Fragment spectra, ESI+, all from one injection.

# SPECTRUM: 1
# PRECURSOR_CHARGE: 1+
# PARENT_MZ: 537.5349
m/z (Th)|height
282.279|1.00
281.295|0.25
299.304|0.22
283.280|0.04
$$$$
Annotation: [M+H]+ of C34H68N2O2; a weak lead is N-[2-(hexadecanoylamino)ethyl]hexadecanamide, CCCCCCCCCCCCCCCC(=O)NCCNC(=O)CCCCCCCCCCCCCCC or something close to it. Class: Fatty Acyls. (p = 0.68). Retention time: 8.1 min.
Structure candidates for C34H68N2O2 [M+H]+, most likely first: N-[2-(hexadecanoylamino)ethyl]hexadecanamide, CCCCCCCCCCCCCCCC(=O)NCCNC(=O)CCCCCCCCCCCCCCC 0.68 | something else 0.32
Peak formulas, by exact mass: 299.304 C18H39N2O+ | 282.279 C18H36NO+ | 281.295 C18H37N2+

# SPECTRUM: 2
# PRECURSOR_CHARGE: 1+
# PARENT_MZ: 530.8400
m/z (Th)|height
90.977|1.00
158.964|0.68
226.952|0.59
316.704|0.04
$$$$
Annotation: Probably not a sample metabolite as such: salt cluster ion, C5H9O12Cl2Na7K+. (p = 0.85). Retention time: 8.1 min.

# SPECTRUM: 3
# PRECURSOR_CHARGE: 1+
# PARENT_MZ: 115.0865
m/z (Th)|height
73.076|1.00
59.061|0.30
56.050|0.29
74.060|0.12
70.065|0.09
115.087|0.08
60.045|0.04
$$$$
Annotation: C5H11N2O+; most likely C5H10N2O as [M+H]+. No structure assigned. (p = 0.90). Retention time: 8.1 min.
Structure candidates for C5H10N2O [M+H]+, most likely first: N-(1-aminopropylidene)acetamide, CCC(N)=NC(C)=O 0.10 | N-ethanimidoyl-N-methylacetamide, CC(=N)N(C)C(C)=O 0.05 | something else 0.85
Peak formulas, by exact mass: 115.087 C5H11N2O+ precursor | 74.060 C3H8NO+ | 73.076 C3H9N2+ | 70.065 C4H8N+ | 59.061 C2H7N2+ | 56.050 C3H6N+

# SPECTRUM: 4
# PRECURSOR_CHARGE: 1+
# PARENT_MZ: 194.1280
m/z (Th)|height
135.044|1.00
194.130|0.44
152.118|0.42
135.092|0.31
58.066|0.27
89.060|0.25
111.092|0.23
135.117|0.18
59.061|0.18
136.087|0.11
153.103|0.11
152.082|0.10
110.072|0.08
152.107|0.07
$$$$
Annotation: C10H16N3O+; most likely C10H15N3O as [M+H]+. No structure assigned. A better scan would help confirm this. (p = 0.70). Retention time: 8.1 min.
Peak formulas, by exact mass: 194.130 C10H16N3O+ precursor | 153.103 C8H13N2O+ | 152.118 C8H14N3+ | 152.107 C9H14NO+ | 152.082 C7H10N3O+ | 136.087 C7H10N3+ | 135.092 C8H11N2+ | 111.092 C6H11N2+ | 110.072 C5H8N3+ | 59.061 C2H7N2+ | 58.066 C3H8N+

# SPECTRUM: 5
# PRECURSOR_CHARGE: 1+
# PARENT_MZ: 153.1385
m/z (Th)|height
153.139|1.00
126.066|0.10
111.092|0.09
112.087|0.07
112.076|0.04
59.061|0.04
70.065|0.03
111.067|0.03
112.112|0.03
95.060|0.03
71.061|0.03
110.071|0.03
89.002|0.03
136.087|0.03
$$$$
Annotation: Tentative composition C9H17N2+. Retention time: 8.1 min.

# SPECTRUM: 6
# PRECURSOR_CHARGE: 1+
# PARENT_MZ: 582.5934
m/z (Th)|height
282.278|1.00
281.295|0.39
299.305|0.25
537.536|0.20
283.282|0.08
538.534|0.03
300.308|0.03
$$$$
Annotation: [M+NH4]+ of C36H72N2O2; a weak lead is N-[2-(hexadecanoylamino)ethyl]octadecanamide, CCCCCCCCCCCCCCCCCC(=O)NCCNC(=O)CCCCCCCCCCCCCCC or something close to it. (p = 0.51). Retention time: 8.1 min.
Structure candidates for C36H72N2O2 [M+NH4]+, most likely first: N-[2-(hexadecanoylamino)ethyl]octadecanamide, CCCCCCCCCCCCCCCCCC(=O)NCCNC(=O)CCCCCCCCCCCCCCC 0.41 | something else 0.59
Peak formulas, by exact mass: 537.536 C34H69N2O2+ | 299.305 C18H39N2O+ | 282.278 C18H36NO+ | 281.295 C18H37N2+

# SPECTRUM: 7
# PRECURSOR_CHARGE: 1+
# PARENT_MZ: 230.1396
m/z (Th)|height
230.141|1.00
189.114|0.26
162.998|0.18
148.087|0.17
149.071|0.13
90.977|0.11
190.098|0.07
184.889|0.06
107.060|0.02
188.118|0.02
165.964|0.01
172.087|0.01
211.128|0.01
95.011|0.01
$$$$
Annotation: Tentative composition C12H16N5+. Retention time: 8.1 min.

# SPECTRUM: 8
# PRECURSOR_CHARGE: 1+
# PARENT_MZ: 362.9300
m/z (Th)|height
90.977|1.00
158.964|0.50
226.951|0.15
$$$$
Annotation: Probably not a sample metabolite as such: salt cluster ion, C2H9O10SNa6+. (p = 0.97). Retention time: 8.2 min.

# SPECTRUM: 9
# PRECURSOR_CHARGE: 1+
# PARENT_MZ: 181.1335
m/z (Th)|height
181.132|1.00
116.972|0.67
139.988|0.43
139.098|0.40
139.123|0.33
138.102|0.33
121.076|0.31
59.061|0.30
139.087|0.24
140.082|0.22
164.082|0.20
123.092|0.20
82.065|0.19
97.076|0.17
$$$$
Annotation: Tentative composition C10H17N2O+. This spectrum alone may not be enough to confirm it. Retention time: 8.2 min.

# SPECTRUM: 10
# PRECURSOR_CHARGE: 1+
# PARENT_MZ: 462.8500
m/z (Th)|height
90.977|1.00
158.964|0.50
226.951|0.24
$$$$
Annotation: Probably not a sample metabolite as such: salt cluster ion, C4H8O10Cl2Na6K+. (p = 0.87). Retention time: 8.2 min.

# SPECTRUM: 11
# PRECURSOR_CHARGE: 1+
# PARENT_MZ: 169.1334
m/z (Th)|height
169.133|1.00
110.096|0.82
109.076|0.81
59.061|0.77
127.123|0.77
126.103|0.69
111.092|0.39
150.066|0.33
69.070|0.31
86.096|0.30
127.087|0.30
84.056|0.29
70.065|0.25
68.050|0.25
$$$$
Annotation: C9H17N2O+; most likely C9H16N2O as [M+H]+. No structure assigned. (p = 0.82). Retention time: 8.2 min.
Peak formulas, by exact mass: 169.133 C9H17N2O+ precursor | 127.123 C7H15N2+ | 127.087 C6H11N2O+ | 111.092 C6H11N2+ | 110.096 C7H12N+ | 109.076 C6H9N2+ | 86.096 C5H12N+ | 70.065 C4H8N+ | 69.070 C5H9+ | 68.050 C4H6N+ | 59.061 C2H7N2+

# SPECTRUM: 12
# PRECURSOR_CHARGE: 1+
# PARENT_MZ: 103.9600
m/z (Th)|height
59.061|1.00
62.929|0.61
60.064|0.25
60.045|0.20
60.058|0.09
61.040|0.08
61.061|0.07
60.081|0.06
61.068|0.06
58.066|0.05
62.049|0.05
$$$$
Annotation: Unassigned. Retention time: 8.2 min.

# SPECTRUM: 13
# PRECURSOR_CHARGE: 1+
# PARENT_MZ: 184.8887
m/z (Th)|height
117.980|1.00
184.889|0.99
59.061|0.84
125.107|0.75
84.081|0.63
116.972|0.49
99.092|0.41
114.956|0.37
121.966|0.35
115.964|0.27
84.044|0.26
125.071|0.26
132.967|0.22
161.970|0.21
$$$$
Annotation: Reads as inorganic or metal-containing ion. A better scan would help confirm this. (p = 0.78). Retention time: 8.2 min.

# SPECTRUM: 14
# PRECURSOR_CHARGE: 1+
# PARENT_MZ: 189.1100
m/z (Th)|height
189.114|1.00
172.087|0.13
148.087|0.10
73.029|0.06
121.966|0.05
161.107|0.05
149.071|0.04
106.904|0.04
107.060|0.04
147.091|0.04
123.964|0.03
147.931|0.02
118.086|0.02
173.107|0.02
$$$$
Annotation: Small ions: 118.086 C5H12NO2+, 107.060 C6H7N2+. Retention time: 8.2 min.

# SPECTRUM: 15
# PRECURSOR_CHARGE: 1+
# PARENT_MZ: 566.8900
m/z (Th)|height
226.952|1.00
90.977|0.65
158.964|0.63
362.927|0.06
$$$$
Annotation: Reads as inorganic or metal-containing ion. (p = 0.80). Retention time: 8.2 min.

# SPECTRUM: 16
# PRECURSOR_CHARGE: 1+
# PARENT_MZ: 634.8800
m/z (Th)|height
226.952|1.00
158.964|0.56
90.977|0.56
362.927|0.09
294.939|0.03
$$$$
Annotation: Reads as inorganic or metal-containing ion. (p = 0.80). Retention time: 8.2 min.

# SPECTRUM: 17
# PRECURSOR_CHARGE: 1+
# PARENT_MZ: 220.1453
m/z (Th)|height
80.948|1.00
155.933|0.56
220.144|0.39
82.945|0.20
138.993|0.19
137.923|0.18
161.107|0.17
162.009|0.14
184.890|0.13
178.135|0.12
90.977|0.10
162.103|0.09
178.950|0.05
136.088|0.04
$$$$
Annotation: Neutral losses: C2H2O to 178.135. Small ions: 161.107 C10H13N2+. Retention time: 8.2 min.

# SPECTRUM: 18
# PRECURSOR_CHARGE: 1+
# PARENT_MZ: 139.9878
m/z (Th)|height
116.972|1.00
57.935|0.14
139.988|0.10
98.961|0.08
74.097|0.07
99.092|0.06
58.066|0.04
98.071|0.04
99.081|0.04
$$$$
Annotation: Probably not a sample metabolite as such: nickel adduct ion, NiC4H6N2+. (p = 0.60). Retention time: 8.2 min.

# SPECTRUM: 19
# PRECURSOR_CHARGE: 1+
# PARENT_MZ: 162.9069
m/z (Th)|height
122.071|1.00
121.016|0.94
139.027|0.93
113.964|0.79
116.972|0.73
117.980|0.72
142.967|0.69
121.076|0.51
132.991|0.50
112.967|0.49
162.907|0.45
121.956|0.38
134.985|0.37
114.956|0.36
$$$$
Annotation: Reads as inorganic or metal-containing ion. A better scan would help confirm this. (p = 0.78). Retention time: 8.2 min.

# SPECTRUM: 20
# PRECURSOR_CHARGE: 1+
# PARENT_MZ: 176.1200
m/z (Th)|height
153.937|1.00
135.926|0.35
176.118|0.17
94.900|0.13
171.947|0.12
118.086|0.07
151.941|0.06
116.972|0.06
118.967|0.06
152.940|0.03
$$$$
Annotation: Reads as inorganic or metal-containing ion. (p = 0.80). Retention time: 8.2 min.

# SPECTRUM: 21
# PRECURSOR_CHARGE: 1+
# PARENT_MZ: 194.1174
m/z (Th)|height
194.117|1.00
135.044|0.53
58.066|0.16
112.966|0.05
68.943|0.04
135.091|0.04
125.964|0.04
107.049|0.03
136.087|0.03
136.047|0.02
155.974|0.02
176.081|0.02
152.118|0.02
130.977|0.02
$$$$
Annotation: C11H16NO2+; most likely C11H15NO2 as [M+H]+. No structure assigned. A better scan would help confirm this. (p = 0.84). Retention time: 8.2 min.
Structure candidates for C11H15NO2 [M+H]+, most likely first: Butyl 4-aminobenzoate, CCCCOC(=O)c1ccc(N)cc1 0.09 | 1,3-Benzodioxolylbutanamine, CCC(N)Cc1ccc2c(c1)OCO2 0.03 | something else 0.88
Peak formulas, by exact mass: 194.117 C11H16NO2+ precursor | 135.044 C8H7O2+ | 107.049 C7H7O+ | 58.066 C3H8N+

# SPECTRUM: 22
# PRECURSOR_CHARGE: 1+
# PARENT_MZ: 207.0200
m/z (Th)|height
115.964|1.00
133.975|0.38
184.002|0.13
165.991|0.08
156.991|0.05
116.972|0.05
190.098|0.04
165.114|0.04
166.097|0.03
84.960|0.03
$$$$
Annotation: Reads as inorganic or metal-containing ion. A better scan would help confirm this. (p = 0.78). Retention time: 8.2 min.

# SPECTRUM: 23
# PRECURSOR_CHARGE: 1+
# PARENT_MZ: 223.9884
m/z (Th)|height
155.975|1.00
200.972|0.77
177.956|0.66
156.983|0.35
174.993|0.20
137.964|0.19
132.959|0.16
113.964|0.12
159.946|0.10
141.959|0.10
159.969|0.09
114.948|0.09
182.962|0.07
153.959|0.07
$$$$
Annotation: Reads as inorganic or metal-containing ion. (p = 0.80). Retention time: 8.2 min.

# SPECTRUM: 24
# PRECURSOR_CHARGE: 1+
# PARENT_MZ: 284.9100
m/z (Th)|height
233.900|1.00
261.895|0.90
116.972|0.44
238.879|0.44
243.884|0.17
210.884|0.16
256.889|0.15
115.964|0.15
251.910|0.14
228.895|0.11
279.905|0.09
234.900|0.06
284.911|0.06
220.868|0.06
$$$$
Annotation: Reads as inorganic or metal-containing ion. (p = 0.80). Retention time: 8.2 min.

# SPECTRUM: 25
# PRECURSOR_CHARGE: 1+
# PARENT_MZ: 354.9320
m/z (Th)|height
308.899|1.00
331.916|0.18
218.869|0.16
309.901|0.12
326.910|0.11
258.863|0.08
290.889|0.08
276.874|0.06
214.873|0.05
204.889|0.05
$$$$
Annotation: Reads as inorganic or metal-containing ion. (p = 0.80). Retention time: 8.2 min.

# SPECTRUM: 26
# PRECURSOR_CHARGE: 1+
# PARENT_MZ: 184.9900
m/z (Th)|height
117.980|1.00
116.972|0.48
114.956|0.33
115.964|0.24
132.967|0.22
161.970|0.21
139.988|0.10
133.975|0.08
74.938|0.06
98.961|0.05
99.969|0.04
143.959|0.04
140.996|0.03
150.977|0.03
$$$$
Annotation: Reads as inorganic or metal-containing ion. (p = 0.80). Retention time: 8.3 min.

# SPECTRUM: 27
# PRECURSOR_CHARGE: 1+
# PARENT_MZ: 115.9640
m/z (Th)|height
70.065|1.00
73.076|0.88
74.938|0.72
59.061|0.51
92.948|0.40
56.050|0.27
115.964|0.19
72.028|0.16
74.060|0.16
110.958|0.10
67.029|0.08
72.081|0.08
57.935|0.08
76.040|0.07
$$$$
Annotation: Probably not a sample metabolite as such: nickel adduct ion, NiC2H4NO+. A better scan would help confirm this. (p = 0.76). Retention time: 8.3 min.

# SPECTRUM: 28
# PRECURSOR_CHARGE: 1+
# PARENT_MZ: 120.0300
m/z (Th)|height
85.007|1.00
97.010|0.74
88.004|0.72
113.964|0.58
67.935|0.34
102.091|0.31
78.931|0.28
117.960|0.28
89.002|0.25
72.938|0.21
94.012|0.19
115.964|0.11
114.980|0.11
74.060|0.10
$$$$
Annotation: Neutral losses: CH4O to 88.004. Retention time: 8.3 min.

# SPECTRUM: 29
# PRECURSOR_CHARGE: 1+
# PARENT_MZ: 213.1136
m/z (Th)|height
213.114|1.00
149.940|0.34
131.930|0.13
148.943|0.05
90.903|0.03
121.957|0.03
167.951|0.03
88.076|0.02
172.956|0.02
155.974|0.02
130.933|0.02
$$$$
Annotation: Reads as inorganic or metal-containing ion. (p = 0.80). Retention time: 8.3 min.

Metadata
Source given for the study: environmental samples
MS platform: Q Exactive
Study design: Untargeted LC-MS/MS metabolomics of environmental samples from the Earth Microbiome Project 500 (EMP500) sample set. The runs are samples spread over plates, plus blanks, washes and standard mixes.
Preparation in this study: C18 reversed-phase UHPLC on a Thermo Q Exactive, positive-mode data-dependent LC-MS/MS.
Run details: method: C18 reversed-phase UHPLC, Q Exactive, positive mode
Study: EMP 500 Metabolomics
